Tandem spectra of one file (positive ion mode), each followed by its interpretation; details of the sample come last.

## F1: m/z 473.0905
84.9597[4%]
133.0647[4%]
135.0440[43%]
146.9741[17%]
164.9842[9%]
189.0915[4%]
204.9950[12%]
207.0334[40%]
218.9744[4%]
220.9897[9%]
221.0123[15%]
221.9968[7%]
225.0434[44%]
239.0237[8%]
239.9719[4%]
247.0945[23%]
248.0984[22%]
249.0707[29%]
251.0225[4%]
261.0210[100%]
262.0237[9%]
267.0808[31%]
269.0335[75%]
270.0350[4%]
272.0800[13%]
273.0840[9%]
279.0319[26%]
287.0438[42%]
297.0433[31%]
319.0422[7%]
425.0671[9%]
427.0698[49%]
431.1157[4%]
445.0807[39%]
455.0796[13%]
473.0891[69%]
Likely calcium adduct ion: CaC17H25N2O9S+. Retention time: 2.5 min.

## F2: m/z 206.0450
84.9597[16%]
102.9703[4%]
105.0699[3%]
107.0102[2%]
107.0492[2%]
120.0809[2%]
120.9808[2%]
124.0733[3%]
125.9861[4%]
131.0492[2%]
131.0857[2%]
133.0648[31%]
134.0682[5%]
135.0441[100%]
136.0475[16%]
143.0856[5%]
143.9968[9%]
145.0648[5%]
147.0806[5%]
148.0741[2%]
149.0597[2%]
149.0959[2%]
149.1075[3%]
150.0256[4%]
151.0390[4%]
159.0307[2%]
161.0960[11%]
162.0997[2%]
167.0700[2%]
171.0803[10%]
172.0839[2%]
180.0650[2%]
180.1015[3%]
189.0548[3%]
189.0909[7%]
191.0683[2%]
Best ion formula, uncertain: C10H8NO4+. This scan alone may not settle the call. Retention time: 2.6 min.
Peak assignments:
151.0390: C8H7O3+ (C2HNO lost)
135.0441: C8H7O2+ (C2HNO2 lost)

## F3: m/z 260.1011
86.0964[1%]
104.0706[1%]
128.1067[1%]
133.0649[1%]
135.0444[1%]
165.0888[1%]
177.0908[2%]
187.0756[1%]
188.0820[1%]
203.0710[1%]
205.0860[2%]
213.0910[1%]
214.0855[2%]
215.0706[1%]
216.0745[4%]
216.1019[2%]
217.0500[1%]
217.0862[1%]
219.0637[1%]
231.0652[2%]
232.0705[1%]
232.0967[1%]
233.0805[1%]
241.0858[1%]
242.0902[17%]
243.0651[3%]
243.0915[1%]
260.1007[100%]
Mass differences fit H2O to 242.0902. Ranked ion formulas (unconfirmed): C11H15N3NaO3+ (44% of fragment height). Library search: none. Retention time: 2.5 min.

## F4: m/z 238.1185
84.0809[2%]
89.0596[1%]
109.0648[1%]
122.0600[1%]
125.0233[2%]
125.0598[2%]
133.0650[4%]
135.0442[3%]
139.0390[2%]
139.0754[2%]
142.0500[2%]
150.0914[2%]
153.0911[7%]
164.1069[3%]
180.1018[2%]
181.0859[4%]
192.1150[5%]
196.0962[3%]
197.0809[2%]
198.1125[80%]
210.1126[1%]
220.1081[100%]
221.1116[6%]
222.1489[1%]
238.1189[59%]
Best ion formula, uncertain: C11H16N3O3+. This scan alone may not settle the call. Retention time: 2.4 min.
Peak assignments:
238.1189: precursor
220.1081: C11H14N3O2+ (H2O lost)
198.1125: C10H16NO3+ (CN2 lost)
153.0911: C9H13O2+ (C2H3N3O lost)
133.0650: C9H9O+

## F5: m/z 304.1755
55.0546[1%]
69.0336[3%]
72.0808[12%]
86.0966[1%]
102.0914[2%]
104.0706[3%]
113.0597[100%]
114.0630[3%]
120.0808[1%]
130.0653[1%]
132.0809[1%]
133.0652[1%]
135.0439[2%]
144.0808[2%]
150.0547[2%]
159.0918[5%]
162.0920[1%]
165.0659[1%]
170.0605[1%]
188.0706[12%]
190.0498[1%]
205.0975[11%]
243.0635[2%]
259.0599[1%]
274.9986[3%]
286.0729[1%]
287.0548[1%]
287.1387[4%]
Likely C=C(C)C(=O)OCCOCCOCCOC(=O)C(=C)C (C14H22O6, [M+NH4]+). Retention time: 2.6 min.
Candidates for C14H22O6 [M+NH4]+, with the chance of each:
71% C=C(C)C(=O)OCCOCCOCCOC(=O)C(=C)C
29% other
Peak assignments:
188.0706: C11H10NO2+
113.0597: C6H9O2+ (*CCOC(=O)C(=C)C)

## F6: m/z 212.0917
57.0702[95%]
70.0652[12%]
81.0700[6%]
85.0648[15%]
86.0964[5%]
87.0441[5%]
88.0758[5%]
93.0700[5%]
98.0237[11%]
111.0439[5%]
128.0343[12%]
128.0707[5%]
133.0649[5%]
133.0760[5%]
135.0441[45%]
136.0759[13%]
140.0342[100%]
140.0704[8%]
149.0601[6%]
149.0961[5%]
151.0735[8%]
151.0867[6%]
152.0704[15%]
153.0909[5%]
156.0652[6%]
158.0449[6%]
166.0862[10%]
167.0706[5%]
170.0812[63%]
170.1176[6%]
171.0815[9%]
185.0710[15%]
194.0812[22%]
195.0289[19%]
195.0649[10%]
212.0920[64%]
Ion formula C10H14NO4+; adduct and structure open. This scan alone may not settle the call. Retention time: 2.5 min.
Peak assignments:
212.0920: precursor
195.0649: C10H11O4+ (NH3 lost)
194.0812: C10H12NO3+ (H2O lost)
170.0812: C8H12NO3+ (C2H2O lost)
167.0706: C9H11O3+ (CH3NO lost)
166.0862: C9H12NO2+ (CH2O2 lost)
158.0449: C6H8NO4+ (C4H6 lost)
156.0652: C7H10NO3+ (C3H4O lost)
153.0909: C9H13O2+ (CHNO2 lost)
152.0704: C8H10NO2+ (C2H4O2 lost)
149.0601: C9H9O2+ (CH5NO2 lost)
140.0704: C7H10NO2+ (C3H4O2 lost)
140.0342: C6H6NO3+ (C4H8O lost)
136.0759: C8H10NO+ (C2H4O3 lost)
135.0441: C8H7O2+ (C2H7NO2 lost)
133.0649: C9H9O+ (CH5NO3 lost)
128.0707: C6H10NO2+ (C4H4O2 lost)
128.0343: C5H6NO3+ (C5H8O lost)
111.0439: C6H7O2+
98.0237: C4H4NO2+
93.0700: C7H9+
88.0758: C4H10NO+
87.0441: C4H7O2+
85.0648: C5H9O+
81.0700: C6H9+
70.0652: C4H8N+
57.0702: C4H9+

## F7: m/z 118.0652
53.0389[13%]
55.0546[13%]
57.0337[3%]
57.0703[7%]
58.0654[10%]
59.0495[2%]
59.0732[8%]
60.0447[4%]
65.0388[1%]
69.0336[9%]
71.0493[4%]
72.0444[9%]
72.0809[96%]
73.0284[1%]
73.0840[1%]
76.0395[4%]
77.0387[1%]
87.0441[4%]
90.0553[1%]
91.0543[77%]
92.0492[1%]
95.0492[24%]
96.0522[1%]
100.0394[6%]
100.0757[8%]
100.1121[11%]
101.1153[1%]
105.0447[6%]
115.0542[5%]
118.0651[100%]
Best ion formula, uncertain: C8H8N+. Retention time: 2.4 min.

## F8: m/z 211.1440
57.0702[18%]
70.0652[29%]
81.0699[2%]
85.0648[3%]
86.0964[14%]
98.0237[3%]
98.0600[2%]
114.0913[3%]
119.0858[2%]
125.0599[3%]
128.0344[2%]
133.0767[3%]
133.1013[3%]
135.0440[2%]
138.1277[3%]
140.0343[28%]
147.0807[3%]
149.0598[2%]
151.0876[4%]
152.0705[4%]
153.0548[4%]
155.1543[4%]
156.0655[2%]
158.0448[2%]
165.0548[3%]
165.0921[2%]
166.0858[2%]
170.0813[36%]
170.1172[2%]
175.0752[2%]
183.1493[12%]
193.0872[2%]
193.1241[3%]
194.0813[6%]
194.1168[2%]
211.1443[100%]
C11H19N2O2+; most likely C11H18N2O2 as [M+H]+. No structure assigned. Retention time: 2.6 min.
Candidates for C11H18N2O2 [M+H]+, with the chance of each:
12% Cyclo(proline-leucine), CC(C)CC1NC(=O)C2CCCN2C1=O
88% other
Peak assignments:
211.1443: precursor
194.1168: C11H16NO2+ (NH3 lost)
183.1493: C10H19N2O+ (CO lost)
170.1172: C9H16NO2+ (C2H3N lost)
166.0858: C9H12NO2+ (C2H7N lost)
155.1543: C9H19N2+ (C2O2 lost)
152.0705: C8H10NO2+ (C3H9N lost)
151.0876: C8H11N2O+ (C3H8O lost)
147.0807: C10H11O+ (CH8N2O lost)
138.1277: C9H16N+ (C2H3NO2 lost)
133.1013: C10H13+ (CH6N2O2 lost)
133.0767: C8H9N2+ (C3H10O2 lost)
125.0599: C7H9O2+ (C4H10N2 lost)
119.0858: C9H11+ (C2H8N2O2 lost)
114.0913: C6H12NO+ (C5H7NO lost)
98.0600: C5H8NO+
98.0237: C4H4NO2+
86.0964: C5H12N+
85.0648: C5H9O+
81.0699: C6H9+
70.0652: C4H8N+
57.0702: C4H9+

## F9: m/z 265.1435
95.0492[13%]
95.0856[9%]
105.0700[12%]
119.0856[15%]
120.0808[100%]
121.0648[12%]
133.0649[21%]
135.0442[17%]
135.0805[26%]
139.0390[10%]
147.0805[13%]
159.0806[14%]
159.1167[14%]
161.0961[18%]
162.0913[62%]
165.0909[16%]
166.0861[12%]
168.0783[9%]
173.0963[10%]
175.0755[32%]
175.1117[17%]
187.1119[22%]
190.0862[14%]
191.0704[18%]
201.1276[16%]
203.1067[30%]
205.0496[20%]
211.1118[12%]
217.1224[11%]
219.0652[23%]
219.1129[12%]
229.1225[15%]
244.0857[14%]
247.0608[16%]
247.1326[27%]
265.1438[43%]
Mass differences fit H2O to 247.1326, 2 H2O to 229.1225, CH2O2 + H2O to 201.1276, C6H10O4 to 119.0856. Fragments with one fitting formula: 159.1167 C12H15+, 139.0390 C7H7O3+, 135.0805 C9H11O+, 121.0648 C8H9O+, 120.0808 C8H10N+, 119.0856 C9H11+, 105.0700 C8H9+, 95.0856 C7H11+, 95.0492 C6H7O+. Possible markers: 120.0808 (phenylalanine immonium). No confident formula. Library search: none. Retention time: 2.5 min.

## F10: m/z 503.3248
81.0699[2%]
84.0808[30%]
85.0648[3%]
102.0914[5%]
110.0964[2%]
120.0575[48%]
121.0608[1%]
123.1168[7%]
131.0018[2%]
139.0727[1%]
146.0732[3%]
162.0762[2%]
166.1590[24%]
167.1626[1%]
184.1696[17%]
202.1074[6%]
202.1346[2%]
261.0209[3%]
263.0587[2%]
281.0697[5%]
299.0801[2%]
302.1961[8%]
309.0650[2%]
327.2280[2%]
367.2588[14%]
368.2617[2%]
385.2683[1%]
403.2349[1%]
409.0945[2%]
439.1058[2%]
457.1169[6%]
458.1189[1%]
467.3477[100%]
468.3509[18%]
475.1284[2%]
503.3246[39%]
Mass differences fit HCl to 467.3477. Fragments with one fitting formula: 166.1590 C11H20N+, 123.1168 C9H15+, 102.0914 C5H12NO+, 84.0808 C5H10N+. Possible markers: 84.0808 (lysine or pipecolate immonium). No confident formula. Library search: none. Retention time: 2.4 min.

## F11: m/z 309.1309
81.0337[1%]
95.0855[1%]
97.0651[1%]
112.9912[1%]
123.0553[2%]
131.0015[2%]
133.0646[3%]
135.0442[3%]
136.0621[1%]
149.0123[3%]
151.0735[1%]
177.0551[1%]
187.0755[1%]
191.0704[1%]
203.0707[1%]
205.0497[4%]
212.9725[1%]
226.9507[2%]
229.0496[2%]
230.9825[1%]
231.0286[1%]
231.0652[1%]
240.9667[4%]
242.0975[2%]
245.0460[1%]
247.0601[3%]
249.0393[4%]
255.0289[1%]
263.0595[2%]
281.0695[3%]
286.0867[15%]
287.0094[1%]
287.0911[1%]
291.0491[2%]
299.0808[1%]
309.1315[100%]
Ion formula C14H22NaO6+; adduct and structure open. This scan alone may not settle the call. Retention time: 2.5 min.

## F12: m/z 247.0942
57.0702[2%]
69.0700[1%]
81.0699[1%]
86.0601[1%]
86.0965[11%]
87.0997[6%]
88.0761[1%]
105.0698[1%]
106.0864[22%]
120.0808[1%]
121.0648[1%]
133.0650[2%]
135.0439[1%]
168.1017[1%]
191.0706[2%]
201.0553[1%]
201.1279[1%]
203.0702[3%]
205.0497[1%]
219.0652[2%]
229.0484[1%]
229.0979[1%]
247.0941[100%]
Fragments with one fitting formula: 106.0864 C4H12NO2+, 88.0761 C4H10NO+, 86.0965 C5H12N+, 57.0702 C4H9+. Possible markers: 86.0965 (leucine or isoleucine immonium). No confident formula. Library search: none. Retention time: 2.5 min.

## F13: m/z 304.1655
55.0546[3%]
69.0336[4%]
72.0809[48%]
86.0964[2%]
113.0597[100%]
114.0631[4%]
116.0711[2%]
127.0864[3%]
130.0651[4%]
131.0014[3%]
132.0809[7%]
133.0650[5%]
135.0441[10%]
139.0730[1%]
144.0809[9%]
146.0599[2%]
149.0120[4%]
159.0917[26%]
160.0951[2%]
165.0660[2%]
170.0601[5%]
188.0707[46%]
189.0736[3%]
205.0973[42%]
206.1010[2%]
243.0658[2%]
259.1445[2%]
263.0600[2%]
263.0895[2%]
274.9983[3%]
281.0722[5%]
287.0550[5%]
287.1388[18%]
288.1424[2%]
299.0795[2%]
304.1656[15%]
Likely Val-trp, CC(C)C(N)C(=O)NC(Cc1c[nH]c2ccccc12)C(=O)O or a close isomer (C16H21N3O3, [M+H]+). Likely class: Carboxylic acids and derivatives. Retention time: 2.5 min.
Candidates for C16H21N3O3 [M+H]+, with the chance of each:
79% Val-trp, CC(C)C(N)C(=O)NC(Cc1c[nH]c2ccccc12)C(=O)O
4% 2-(2-aminopentanoylamino)-3-(1H-indol-3-yl)propanoic acid, CCCC(N)C(=O)NC(Cc1c[nH]c2ccccc12)C(=O)O
17% other
Peak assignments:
304.1656: precursor
287.1388: C16H19N2O3+ (NH3 lost)
205.0973: C11H13N2O2+ (C5H9NO lost)
188.0707: C11H10NO2+
170.0601: C11H8NO+
159.0917: C10H11N2+
144.0809: C10H10N+
135.0441: C8H7O2+
133.0650: C9H9O+
132.0809: C9H10N+
130.0651: C9H8N+
113.0597: C6H9O2+
72.0809: C4H10N+

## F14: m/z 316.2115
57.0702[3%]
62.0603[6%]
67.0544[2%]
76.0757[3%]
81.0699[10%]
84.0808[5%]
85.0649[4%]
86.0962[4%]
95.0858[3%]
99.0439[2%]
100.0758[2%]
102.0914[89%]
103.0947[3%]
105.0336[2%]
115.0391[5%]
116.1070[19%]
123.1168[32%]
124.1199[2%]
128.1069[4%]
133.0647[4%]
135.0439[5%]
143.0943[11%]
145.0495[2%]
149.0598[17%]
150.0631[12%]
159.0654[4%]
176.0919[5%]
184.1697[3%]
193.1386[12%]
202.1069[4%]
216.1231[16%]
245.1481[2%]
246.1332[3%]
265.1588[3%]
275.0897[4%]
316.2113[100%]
Tentatively COC(=O)CCC(=O)OCCN1C(C)(C)CC(O)CC1(C)C or a related isomer (C16H29NO5, [M+H]+). Retention time: 2.6 min.
Candidates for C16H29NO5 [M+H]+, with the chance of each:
20% COC(=O)CCC(=O)OCCN1C(C)(C)CC(O)CC1(C)C
6% C=C(CC(=O)OC)OOCCN1C(C)(C)CC(O)CC1(C)C
5% COC(=O)CCC(=O)OCCN1C(C)(C)CCC(O)C1(C)C
3% COC(=O)CCC(=O)OC1CC(C)(C)N(CCO)C(C)(C)C1 (in silico)
66% other
Peak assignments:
316.2113: precursor
216.1231: C10H18NO4+
202.1069: C9H16NO4+
176.0919: C7H14NO4+
159.0654: C7H11O4+
149.0598: C9H9O2+
135.0439: C8H7O2+
133.0647: C9H9O+
128.1069: C7H14NO+
123.1168: C9H15+
116.1070: C6H14NO+
115.0391: C5H7O3+
102.0914: C5H12NO+
86.0962: C5H12N+
85.0649: C5H9O+
84.0808: C5H10N+
81.0699: C6H9+
62.0603: C2H8NO+

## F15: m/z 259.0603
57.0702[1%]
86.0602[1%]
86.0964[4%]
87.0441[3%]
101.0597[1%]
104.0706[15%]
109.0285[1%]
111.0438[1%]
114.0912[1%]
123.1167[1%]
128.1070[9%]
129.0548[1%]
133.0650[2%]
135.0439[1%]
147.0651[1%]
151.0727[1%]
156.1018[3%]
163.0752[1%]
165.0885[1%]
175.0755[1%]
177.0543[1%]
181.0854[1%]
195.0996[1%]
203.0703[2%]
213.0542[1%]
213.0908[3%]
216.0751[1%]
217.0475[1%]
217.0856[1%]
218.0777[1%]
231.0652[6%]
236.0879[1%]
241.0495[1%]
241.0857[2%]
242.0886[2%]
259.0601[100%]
Mass differences fit CO to 231.0652. Fragments with one fitting formula: 109.0285 C6H5O2+, 104.0706 C4H10NO2+, 87.0441 C4H7O2+, 86.0602 C4H8NO+. No confident formula. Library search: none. Retention time: 2.6 min.

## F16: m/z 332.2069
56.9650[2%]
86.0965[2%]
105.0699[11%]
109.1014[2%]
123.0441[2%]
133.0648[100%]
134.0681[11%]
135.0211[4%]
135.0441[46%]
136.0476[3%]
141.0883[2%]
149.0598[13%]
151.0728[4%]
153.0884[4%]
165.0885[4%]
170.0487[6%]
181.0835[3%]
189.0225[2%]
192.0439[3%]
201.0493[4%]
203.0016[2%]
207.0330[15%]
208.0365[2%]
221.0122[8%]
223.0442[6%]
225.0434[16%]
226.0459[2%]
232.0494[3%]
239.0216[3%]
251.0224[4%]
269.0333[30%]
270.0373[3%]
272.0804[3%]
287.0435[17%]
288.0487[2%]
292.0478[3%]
C16H30NO6+; most likely C16H26O6 as [M+NH4]+. No structure assigned. This scan alone may not settle the call. Retention time: 2.4 min.
Peak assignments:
149.0598: C9H9O2+
135.0441: C8H7O2+
133.0648: C9H9O+
105.0699: C8H9+

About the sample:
Sample origin: Alternaria
Instrument: Q Exactive
Preparation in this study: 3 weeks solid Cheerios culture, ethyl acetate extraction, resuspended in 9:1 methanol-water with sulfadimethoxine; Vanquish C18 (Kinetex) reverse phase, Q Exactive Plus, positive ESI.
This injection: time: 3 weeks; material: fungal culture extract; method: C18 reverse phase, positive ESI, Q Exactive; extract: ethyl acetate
Project: Chemical and Genetic Fungal Diversity
Repository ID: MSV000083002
